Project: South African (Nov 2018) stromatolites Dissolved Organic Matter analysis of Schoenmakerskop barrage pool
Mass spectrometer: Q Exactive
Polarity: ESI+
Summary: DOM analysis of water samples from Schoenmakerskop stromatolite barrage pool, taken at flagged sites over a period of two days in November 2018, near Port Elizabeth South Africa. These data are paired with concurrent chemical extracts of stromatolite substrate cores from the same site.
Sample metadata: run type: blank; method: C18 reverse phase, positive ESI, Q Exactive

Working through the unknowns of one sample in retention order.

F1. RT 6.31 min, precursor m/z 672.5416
509.457 Th, 100 C32H61O4+; 185.081 Th, 56 C9H13O4+; 413.290 Th, 44 C23H41O6+; 427.306 Th, 37 C24H43O6+; 111.044 Th, 31 C6H7O2+; 95.086 Th, 28 C7H11+; 101.060 Th, 22 C5H9O2+; 109.101 Th, 21 C8H13+; 129.054 Th, 20 C6H9O3+; 81.070 Th, 19 C6H9+; 285.242 Th, 15 C17H33O3+; 85.101 Th, 13 C6H13+; 97.101 Th, 11 C7H13+; 83.049 Th, 11 C5H7O+; 299.259 Th, 10; 523.473 Th, 10 C33H63O4+; 399.274 Th, 9 C22H39O6+; 441.321 Th, 9 C25H45O6+; 123.117 Th, 8 C9H15+; 225.221 Th, 8 C15H29O+; 83.086 Th, 7 C6H11+; 211.206 Th, 7 C14H27O+; 89.060 Th, 6; 137.132 Th, 6 C10H17+; 313.272 Th, 6; 87.044 Th, 5 C4H7O2+; 576.253 Th, 5; 169.073 Th, 4
Interpretation: Tentative composition C38H74NO8+.

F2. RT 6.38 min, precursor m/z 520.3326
89.060 Th, 100 C4H9O2+; 133.086 Th, 67 C6H13O3+; 177.055 Th, 35 C10H9O3+; 177.113 Th, 20 C8H17O4+; 353.212 Th, 16; 87.044 Th, 14 C4H7O2+; 297.149 Th, 14; 503.304 Th, 12; 163.112 Th, 8 C11H15O+; 175.112 Th, 5 C12H15O+; 131.070 Th, 4 C6H11O3+; 233.117 Th, 4; 149.060 Th, 3; 107.049 Th, 3
Interpretation: [M+NH4]+ of C22H46O12, probably undecaethylene glycol, OCCOCCOCCOCCOCCOCCOCCOCCOCCOCCOCCO. Likely class: Organooxygen compounds.
Candidates for C22H46O12 [M+NH4]+, with the chance of each: undecaethylene glycol, OCCOCCOCCOCCOCCOCCOCCOCCOCCOCCOCCO 0.72 | none of these 0.28

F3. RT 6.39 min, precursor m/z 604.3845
177.127 Th, 100 C12H17O+; 263.164 Th, 66 C16H23O3+; 207.102 Th, 60 C12H15O3+; 87.044 Th, 33 C4H7O2+; 121.065 Th, 16 C8H9O+; 163.075 Th, 13 C10H11O2+; 219.138 Th, 7 C14H19O2+; 475.232 Th, 3
Interpretation: [M+NH4]+ of C34H50O8, probably Cc1cc(CCC(=O)OCCOCCOCCOC(=O)CCc2cc(C)c(O)c(C(C)(C)C)c2)cc(C(C)(C)C)c1O. Likely class: Benzene and substituted derivatives.
Candidates for C34H50O8 [M+NH4]+, with the chance of each: Cc1cc(CCC(=O)OCCOCCOCCOC(=O)CCc2cc(C)c(O)c(C(C)(C)C)c2)cc(C(C)(C)C)c1O 0.85 | none of these 0.15

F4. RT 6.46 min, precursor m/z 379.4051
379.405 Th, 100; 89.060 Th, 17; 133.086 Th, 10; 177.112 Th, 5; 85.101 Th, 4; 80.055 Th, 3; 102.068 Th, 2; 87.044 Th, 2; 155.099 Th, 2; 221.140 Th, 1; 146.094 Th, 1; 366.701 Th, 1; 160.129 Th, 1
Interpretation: Low-mass fragments fit 133.086 C6H13O3+, 89.060 C4H9O2+, 87.044 C4H7O2+, 85.101 C6H13+. Often a marker: 133.086 (polyethylene glycol unit), 89.060 (polyethylene glycol unit); isomers are possible.

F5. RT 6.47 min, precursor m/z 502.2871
103.039 Th, 100 C4H7O3+; 185.154 Th, 75 C11H21O2+; 155.143 Th, 70 C10H19O+; 215.164 Th, 22 C12H23O3+; 203.164 Th, 18 C11H23O3+; 173.154 Th, 18 C10H21O2+; 123.117 Th, 15 C9H15+; 83.086 Th, 9 C6H11+; 87.044 Th, 8 C4H7O2+; 89.060 Th, 7 C4H9O2+; 81.070 Th, 5 C6H9+; 353.169 Th, 4; 168.796 Th, 4; 183.136 Th, 4; 484.937 Th, 3; 113.096 Th, 3; 99.081 Th, 3; 142.833 Th, 3
Interpretation: Likely formula C21H40O12 ([M+NH4]+, ion C21H44NO12+).

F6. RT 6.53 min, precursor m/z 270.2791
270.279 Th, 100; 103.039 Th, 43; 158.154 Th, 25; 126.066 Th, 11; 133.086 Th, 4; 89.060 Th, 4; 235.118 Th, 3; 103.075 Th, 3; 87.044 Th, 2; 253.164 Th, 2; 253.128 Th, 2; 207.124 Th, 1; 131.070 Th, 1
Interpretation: Tentative composition C17H36NO+. The call may need more than this one scan.

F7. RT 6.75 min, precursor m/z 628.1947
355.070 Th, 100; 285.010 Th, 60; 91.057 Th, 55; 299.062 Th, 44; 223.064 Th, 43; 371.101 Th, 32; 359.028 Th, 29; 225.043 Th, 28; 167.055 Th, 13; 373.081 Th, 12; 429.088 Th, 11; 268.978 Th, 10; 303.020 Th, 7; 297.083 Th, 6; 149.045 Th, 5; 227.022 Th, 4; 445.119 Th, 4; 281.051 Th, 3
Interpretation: Reads as siloxane background ion.

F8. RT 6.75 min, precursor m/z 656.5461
109.101 Th, 100 C8H13+; 95.085 Th, 88 C7H11+; 383.279 Th, 82 C22H39O5+; 411.310 Th, 65 C24H43O5+; 439.341 Th, 54 C26H47O5+; 467.411 Th, 50; 81.070 Th, 49 C6H9+; 467.368 Th, 39; 397.295 Th, 25 C23H41O5+; 173.117 Th, 24 C9H17O3+; 85.101 Th, 23 C6H13+; 425.327 Th, 22 C25H45O5+; 83.086 Th, 17 C6H11+; 123.117 Th, 16 C9H15+; 155.142 Th, 16 C10H19O+; 481.424 Th, 14 C30H57O4+; 97.101 Th, 13 C7H13+; 509.457 Th, 13 C32H61O4+; 155.107 Th, 8 C9H15O2+; 171.014 Th, 7; 183.175 Th, 7 C12H23O+; 523.472 Th, 7 C33H63O4+; 211.206 Th, 6 C14H27O+; 137.133 Th, 6 C10H17+; 137.097 Th, 6 C9H13O+; 111.117 Th, 5 C8H15+; 495.443 Th, 4; 151.148 Th, 4 C11H19+
Interpretation: Tentative composition C38H74NO7+.

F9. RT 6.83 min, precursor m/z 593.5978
310.310 Th, 100 C20H40NO+; 309.326 Th, 31 C20H41N2+; 327.337 Th, 23 C20H43N2O+; 593.596 Th, 9 C38H77N2O2+ (precursor)
Interpretation: [M+H]+ of C38H76N2O2; probably CCCCCCCCCCCCCCCCCC(=O)NCCNC(=O)CCCCCCCCCCCCCCCCC or a near isomer.
Candidates for C38H76N2O2 [M+H]+, with the chance of each: CCCCCCCCCCCCCCCCCC(=O)NCCNC(=O)CCCCCCCCCCCCCCCCC 0.75 | none of these 0.25

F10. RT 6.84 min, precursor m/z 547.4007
305.138 Th, 100 C17H21O5+; 193.013 Th, 88 C9H5O5+; 113.132 Th, 14 C8H17+; 346.165 Th, 6; 89.060 Th, 5; 133.086 Th, 4; 435.821 Th, 4; 421.387 Th, 4; 211.079 Th, 4; 91.901 Th, 4; 521.402 Th, 4; 284.858 Th, 3; 303.274 Th, 3; 148.075 Th, 3; 158.892 Th, 3
Interpretation: Likely formula C33H54O6 ([M+H]+, ion C33H55O6+). Likely class: Benzene and substituted derivatives.
Candidates for C33H54O6 [M+H]+, with the chance of each: Tris(2-ethylhexyl)trimellitate, CCCCC(CC)COC(=O)c1ccc(C(=O)OCC(CC)CCCC)c(C(=O)OCC(CC)CCCC)c1 0.30 | trioctyl benzene-1,2,4-tricarboxylate, CCCCCCCCOC(=O)c1ccc(C(=O)OCCCCCCCC)c(C(=O)OCCCCCCCC)c1 0.15 | tris(6-methylheptyl) benzene-1,2,4-tricarboxylate, CC(C)CCCCCOC(=O)c1ccc(C(=O)OCCCCCC(C)C)c(C(=O)OCCCCCC(C)C)c1 0.14 | none of these 0.41

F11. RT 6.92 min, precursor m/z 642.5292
495.441 Th, 100 C31H59O4+; 397.295 Th, 83 C23H41O5+; 95.086 Th, 32 C7H11+; 369.264 Th, 28 C21H37O5+; 425.326 Th, 28 C25H45O5+; 109.101 Th, 23 C8H13+; 81.070 Th, 18 C6H9+; 85.101 Th, 18 C6H13+; 113.060 Th, 17 C6H9O2+; 85.065 Th, 15 C5H9O+; 211.206 Th, 13 C14H27O+; 97.101 Th, 10 C7H13+; 123.117 Th, 10 C9H15+; 83.086 Th, 8 C6H11+; 383.279 Th, 6 C22H39O5+; 95.049 Th, 6 C6H7O+; 411.312 Th, 5 C24H43O5+; 183.175 Th, 5 C12H23O+; 495.367 Th, 5; 131.070 Th, 5 C6H11O3+; 111.117 Th, 4 C8H15+; 137.133 Th, 4
Interpretation: Tentative composition C37H72NO7+.

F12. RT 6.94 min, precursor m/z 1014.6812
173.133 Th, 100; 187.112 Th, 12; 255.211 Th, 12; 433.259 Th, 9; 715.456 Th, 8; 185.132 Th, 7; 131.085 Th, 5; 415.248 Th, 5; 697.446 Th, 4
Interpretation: Low-mass fragments fit 173.133 C13H17+, 131.085 C10H11+.

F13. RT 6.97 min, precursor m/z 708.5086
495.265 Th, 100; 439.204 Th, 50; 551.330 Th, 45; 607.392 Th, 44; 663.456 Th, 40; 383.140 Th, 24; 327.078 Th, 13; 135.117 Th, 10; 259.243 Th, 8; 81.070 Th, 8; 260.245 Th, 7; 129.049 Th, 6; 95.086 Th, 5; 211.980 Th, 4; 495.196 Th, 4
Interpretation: Low-mass fragments fit 135.117 C10H15+, 81.070 C6H9+.

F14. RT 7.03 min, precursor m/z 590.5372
255.232 Th, 100 C16H31O2+; 227.201 Th, 66 C14H27O2+; 283.263 Th, 17 C18H35O2+; 241.217 Th, 6 C15H29O2+; 89.060 Th, 3; 95.085 Th, 3; 213.185 Th, 3
Interpretation: Likely formula C34H68O6 ([M+NH4]+, ion C34H72NO6+). Likely class: Fatty Acyls.
Candidates for C34H68O6 [M+NH4]+, with the chance of each: CCCCCCCCCCCCCC(=O)OCCOCCOCCOCCOCCCCCCCCCCCC (in silico) 0.09 | dodecyl 4-[2-[2-(2-dodecoxyethoxy)ethoxy]ethoxy]butanoate, CCCCCCCCCCCCOCCOCCOCCOCCCC(=O)OCCCCCCCCCCCC 0.03 | none of these 0.88

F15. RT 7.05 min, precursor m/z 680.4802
495.266 Th, 100 C30H40O4P+; 551.328 Th, 50 C34H48O4P+; 607.391 Th, 48 C38H56O4P+ (loss of C4H11N); 439.203 Th, 47 C26H32O4P+; 663.454 Th, 31 C42H64O4P+ (loss of NH3); 383.141 Th, 24 C22H24O4P+; 327.078 Th, 9 C18H16O4P+
Interpretation: [M+NH4]+ of C42H63O4P, probably Tris(2,4-di-tert-butylphenyl)phosphate, CC(C)(C)c1ccc(OP(=O)(Oc2ccc(C(C)(C)C)cc2C(C)(C)C)Oc2ccc(C(C)(C)C)cc2C(C)(C)C)c(C(C)(C)C)c1.
Candidates for C42H63O4P [M+NH4]+, with the chance of each: Tris(2,4-di-tert-butylphenyl)phosphate, CC(C)(C)c1ccc(OP(=O)(Oc2ccc(C(C)(C)C)cc2C(C)(C)C)Oc2ccc(C(C)(C)C)cc2C(C)(C)C)c(C(C)(C)C)c1 0.84 | none of these 0.16

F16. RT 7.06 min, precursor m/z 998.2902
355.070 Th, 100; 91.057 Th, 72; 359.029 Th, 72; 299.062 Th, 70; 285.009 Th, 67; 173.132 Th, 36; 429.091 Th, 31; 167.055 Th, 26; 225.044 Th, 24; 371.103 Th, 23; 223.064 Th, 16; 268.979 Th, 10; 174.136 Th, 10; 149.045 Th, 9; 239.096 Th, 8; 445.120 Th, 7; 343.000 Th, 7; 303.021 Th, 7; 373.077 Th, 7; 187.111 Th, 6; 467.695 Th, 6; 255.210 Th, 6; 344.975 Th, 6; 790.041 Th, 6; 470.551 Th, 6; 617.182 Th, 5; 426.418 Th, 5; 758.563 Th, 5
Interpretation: Reads as siloxane background ion.

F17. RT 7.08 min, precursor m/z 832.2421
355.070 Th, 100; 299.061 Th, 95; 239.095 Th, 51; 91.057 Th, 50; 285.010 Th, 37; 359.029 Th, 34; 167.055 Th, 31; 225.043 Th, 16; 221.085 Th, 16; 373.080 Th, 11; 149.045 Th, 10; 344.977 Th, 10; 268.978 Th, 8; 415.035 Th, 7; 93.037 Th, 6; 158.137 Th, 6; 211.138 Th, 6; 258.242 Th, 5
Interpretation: Reads as siloxane background ion.

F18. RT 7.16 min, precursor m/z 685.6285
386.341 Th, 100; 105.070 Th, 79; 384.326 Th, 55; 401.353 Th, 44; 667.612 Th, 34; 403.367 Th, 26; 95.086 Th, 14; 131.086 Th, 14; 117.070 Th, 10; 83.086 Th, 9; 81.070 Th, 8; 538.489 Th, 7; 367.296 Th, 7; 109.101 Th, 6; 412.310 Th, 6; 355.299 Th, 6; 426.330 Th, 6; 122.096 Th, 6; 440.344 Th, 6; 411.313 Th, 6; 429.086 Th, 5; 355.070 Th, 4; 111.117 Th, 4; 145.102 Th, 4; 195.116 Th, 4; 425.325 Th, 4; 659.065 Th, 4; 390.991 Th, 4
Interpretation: Low-mass fragments fit 131.086 C10H11+, 122.096 C8H12N+, 117.070 C9H9+, 109.101 C8H13+, 105.070 C8H9+, 95.086 C7H11+, 83.086 C6H11+, 81.070 C6H9+.

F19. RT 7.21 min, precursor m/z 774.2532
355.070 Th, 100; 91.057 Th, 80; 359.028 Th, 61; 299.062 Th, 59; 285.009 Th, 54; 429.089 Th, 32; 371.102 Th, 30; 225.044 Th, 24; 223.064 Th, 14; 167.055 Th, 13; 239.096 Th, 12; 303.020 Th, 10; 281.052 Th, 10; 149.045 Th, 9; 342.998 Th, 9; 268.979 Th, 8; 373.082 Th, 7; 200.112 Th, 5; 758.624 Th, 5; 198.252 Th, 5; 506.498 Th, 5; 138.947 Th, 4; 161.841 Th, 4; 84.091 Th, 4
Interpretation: Reads as siloxane background ion.
